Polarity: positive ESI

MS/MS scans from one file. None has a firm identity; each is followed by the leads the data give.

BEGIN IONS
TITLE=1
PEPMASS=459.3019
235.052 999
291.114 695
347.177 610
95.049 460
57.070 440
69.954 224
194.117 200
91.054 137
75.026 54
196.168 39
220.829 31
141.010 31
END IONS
Tentative composition C28H44O3P+. Confidence 0.58.
Fragment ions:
- m/z 57.070 C4H9+
- m/z 91.054 C7H7+
- m/z 235.052 C12H12O3P+
- m/z 291.114 C16H20O3P+ (C12H24 lost)
- m/z 347.177 C20H28O3P+ (C8H16 lost)
Ranked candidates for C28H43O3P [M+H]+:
- bis(2,4-ditert-butylphenyl) hydrogen phosphite, CC(C)(C)c1ccc(OP(O)Oc2ccc(C(C)(C)C)cc2C(C)(C)C)c(C(C)(C)C)c1 (16%)
- bis(4-tert-butylphenyl) 2-ethylhexyl phosphite, CCCCC(CC)COP(Oc1ccc(C(C)(C)C)cc1)Oc1ccc(C(C)(C)C)cc1 (4%)
- bis(3,5-ditert-butylphenyl) hydrogen phosphite, CC(C)(C)c1cc(OP(O)Oc2cc(C(C)(C)C)cc(C(C)(C)C)c2)cc(C(C)(C)C)c1 (3%)
- something else (77%)

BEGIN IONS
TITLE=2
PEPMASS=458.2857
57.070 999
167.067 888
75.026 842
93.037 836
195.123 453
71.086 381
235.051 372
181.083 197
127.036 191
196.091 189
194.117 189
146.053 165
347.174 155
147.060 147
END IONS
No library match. Formula: undetermined. Low-mass fragments fit 71.086 C5H11+, 57.070 C4H9+.

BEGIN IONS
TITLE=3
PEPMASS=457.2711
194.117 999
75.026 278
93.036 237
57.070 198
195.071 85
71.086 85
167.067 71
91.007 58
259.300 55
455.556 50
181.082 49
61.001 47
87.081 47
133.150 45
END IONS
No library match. Formula candidates: C23H41N2O5S+ (score 0.10, explains 71%). Low-mass fragments fit 71.086 C5H11+, 57.070 C4H9+.

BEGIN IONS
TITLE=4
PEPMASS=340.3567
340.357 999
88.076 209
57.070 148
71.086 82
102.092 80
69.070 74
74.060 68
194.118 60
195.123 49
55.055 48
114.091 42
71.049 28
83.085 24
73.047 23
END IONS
Tentatively Docosanamide, CCCCCCCCCCCCCCCCCCCCCC(N)=O or a related isomer (C22H45NO, [M+H]+). Likely class: Fatty Acyls. Confidence 0.61.
Fragment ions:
- m/z 55.055 C4H7+
- m/z 57.070 C4H9+
- m/z 69.070 C5H9+
- m/z 71.049 C4H7O+
- m/z 71.086 C5H11+
- m/z 74.060 C3H8NO+
- m/z 83.085 C6H11+
- m/z 88.076 C4H10NO+
- m/z 102.092 C5H12NO+
- m/z 114.091 C6H12NO+
- m/z 340.357 C22H46NO+ precursor
Ranked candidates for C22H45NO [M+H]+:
- Docosanamide, CCCCCCCCCCCCCCCCCCCCCC(N)=O (61%)
- something else (39%)

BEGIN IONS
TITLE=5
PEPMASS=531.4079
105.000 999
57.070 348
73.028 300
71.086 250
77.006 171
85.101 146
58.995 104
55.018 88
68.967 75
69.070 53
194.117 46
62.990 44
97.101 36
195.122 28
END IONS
Likely CCCCCCCCCCCCOC(=O)CCSCCC(=O)OCCCCCCC(O)CCCCC or a close isomer (C30H58O5S, [M+H]+). Likely class: Carboxylic acids and derivatives. Confidence 0.86.
Fragment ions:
- m/z 55.018 C3H3O+
- m/z 57.070 C4H9+
- m/z 58.995 C2H3S+
- m/z 62.990 CH3OS+
- m/z 69.070 C5H9+
- m/z 71.086 C5H11+
- m/z 73.028 C3H5O2+
- m/z 77.006 C2H5OS+
- m/z 85.101 C6H13+
- m/z 105.000 C3H5O2S+
Ranked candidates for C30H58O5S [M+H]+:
- Didodecyl 3,3'-sulphinylbispropionate, CCCCCCCCCCCCOC(=O)CC[S+]([O-])CCC(=O)OCCCCCCCCCCCC (30%)
- CCCCCCCCCCCCOC(=O)CCSCCC(=O)OCCCCCCC(O)CCCCC (5%)
- CCCCCCCCCCCCOC(=O)CCSCC(O)C(=O)OCCCCCCCCCCCC (4%)
- CC(C)CCCCCCCCCOC(=O)CC[S+]([O-])CCC(=O)OCCCCCCCCCC(C)C (in silico) (3%)
- CCCCCCCCCCCCOC(=O)CCSCCC(=O)OCCCCCCCCCCCCO (in silico) (3%)
- something else (55%)

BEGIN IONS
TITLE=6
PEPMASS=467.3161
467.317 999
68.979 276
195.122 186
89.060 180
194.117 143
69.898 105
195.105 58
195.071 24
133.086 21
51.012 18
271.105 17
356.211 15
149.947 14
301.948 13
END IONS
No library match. Formula: undetermined. Low-mass fragments fit 133.086 C6H13O3+, 89.060 C4H9O2+.

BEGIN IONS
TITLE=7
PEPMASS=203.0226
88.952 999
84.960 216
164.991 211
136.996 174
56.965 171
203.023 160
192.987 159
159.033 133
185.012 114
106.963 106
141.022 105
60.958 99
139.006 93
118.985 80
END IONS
Reads as inorganic or metal-containing ion. Confidence 0.65.

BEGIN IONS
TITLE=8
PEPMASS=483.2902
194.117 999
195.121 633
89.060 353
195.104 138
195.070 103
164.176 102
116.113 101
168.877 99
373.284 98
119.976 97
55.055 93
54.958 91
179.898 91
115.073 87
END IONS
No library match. Formula: undetermined. Low-mass fragments fit 89.060 C4H9O2+, 55.055 C4H7+.

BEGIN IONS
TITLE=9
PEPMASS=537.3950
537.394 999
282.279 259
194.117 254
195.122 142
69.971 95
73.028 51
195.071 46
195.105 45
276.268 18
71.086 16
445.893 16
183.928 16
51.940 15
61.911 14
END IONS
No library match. Formula: undetermined. Low-mass fragments fit 73.028 C3H5O2+, 71.086 C5H11+.

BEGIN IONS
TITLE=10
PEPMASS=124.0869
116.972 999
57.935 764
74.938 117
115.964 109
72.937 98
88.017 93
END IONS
Reads as inorganic or metal-containing ion. Confidence 0.80.

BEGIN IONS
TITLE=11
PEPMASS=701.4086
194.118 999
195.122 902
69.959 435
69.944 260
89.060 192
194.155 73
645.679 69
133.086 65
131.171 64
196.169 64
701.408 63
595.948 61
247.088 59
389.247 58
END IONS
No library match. Formula: undetermined. Low-mass fragments fit 133.086 C6H13O3+, 89.060 C4H9O2+.

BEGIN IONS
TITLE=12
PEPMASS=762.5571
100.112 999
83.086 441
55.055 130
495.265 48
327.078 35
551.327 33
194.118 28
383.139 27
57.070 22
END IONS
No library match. Formula: undetermined. Low-mass fragments fit 100.112 C6H14N+, 83.086 C6H11+, 55.055 C4H7+.

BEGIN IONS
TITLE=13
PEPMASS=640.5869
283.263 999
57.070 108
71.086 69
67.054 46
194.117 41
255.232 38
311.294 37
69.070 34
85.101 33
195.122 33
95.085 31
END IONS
Tentative composition C39H78NO5+.
Fragment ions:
- m/z 57.070 C4H9+
- m/z 67.054 C5H7+
- m/z 71.086 C5H11+
- m/z 194.117 C11H16NO2+
- m/z 283.263 C18H35O2+

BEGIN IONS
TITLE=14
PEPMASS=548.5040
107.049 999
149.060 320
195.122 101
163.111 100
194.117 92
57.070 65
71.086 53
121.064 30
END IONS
Likely Irganox 1076, CCCCCCCCCCCCCCCCCCOC(=O)CCc1cc(C(C)(C)C)c(O)c(C(C)(C)C)c1 or a close isomer (C35H62O3, [M+NH4]+). Confidence 0.79.
Fragment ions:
- m/z 57.070 C4H9+
- m/z 71.086 C5H11+
- m/z 107.049 C7H7O+
- m/z 149.060 C9H9O2+
- m/z 163.111 C11H15O+
- m/z 194.117 C11H16NO2+
Ranked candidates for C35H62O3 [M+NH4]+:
- Irganox 1076, CCCCCCCCCCCCCCCCCCOC(=O)CCc1cc(C(C)(C)C)c(O)c(C(C)(C)C)c1 (79%)
- something else (21%)

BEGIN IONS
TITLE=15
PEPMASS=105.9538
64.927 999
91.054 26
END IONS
Reads as inorganic or metal-containing ion. Confidence 0.65.
